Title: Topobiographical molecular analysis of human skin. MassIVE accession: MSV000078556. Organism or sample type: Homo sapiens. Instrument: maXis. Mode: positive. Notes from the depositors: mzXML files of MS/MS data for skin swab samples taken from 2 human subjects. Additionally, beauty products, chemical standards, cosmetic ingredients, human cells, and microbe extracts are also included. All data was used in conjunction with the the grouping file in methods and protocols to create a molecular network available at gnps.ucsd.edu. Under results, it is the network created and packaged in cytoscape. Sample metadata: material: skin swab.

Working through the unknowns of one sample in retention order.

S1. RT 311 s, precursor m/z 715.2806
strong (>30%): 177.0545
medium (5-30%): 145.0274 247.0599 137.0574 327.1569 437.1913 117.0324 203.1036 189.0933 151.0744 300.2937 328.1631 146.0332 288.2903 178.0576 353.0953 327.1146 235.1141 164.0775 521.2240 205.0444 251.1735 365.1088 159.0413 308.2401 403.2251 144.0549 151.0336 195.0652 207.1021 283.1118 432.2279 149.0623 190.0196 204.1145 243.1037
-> Tentatively COc1cc(C=CC(=O)OCC(Cc2ccc(O)c(OC)c2)C(COC(=O)C=Cc2ccc(O)c(OC)c2)Cc2ccc(O)c(OC)c2)ccc1O (C40H42O12, [M+H]+). This scan alone may not settle the call.
Candidates for C40H42O12 [M+H]+, with the chance of each: 59% COc1cc(C=CC(=O)OCC(Cc2ccc(O)c(OC)c2)C(COC(=O)C=Cc2ccc(O)c(OC)c2)Cc2ccc(O)c(OC)c2)ccc1O; 4% COc1ccc(C=CC(=O)OCC(Cc2ccc(O)c(OC)c2)C(COC(=O)C=Cc2ccc(O)c(OC)c2)Cc2ccc(O)c(OC)c2)cc1O; 37% other

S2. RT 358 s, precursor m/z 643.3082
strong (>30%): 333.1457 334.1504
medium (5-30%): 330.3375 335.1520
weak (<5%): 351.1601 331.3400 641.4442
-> Tentative composition C40H44NaO6+.

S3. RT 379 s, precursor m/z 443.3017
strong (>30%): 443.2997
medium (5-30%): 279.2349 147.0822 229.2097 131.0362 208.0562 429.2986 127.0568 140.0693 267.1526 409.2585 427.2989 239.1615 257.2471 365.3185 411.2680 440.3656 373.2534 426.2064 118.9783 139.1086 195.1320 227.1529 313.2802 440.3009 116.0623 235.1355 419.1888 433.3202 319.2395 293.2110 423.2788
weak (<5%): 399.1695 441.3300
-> Tentative composition C22H44NaO7+. Another ion of the same compound would help confirm this.
